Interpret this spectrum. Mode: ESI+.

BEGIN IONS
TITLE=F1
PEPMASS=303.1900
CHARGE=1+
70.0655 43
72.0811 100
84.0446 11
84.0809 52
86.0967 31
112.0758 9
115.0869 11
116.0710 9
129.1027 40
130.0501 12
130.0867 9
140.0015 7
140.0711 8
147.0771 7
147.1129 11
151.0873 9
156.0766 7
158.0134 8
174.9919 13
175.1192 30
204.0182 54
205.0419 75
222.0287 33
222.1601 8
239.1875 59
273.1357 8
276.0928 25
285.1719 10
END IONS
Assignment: By mass alone: 147.1129 C6H15N2O2+, 140.0711 C7H10NO2+, 130.0867 C6H12NO2+, 130.0501 C5H8NO3+, 129.1027 C6H13N2O+, 116.0710 C5H10NO2+, 115.0869 C5H11N2O+, 112.0758 C6H10NO+, 86.0967 C5H12N+, 84.0809 C5H10N+, 84.0446 C4H6NO+, 72.0811 C4H10N+, 70.0655 C4H8N+. Possible markers: 86.0967 (leucine or isoleucine immonium), 84.0809 (lysine or pipecolate immonium), 70.0655 (proline immonium). Formula: undetermined. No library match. It comes off at 0.3 min.

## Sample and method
Organism: Rattus norvegicus
Instrument: Q Exactive
Preparation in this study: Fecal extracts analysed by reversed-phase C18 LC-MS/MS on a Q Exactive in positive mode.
Sample: material: feces; treatment: control diet; setting: chronic disruption of rhythms
Project: ONR Primary - Rat - fecal
MassIVE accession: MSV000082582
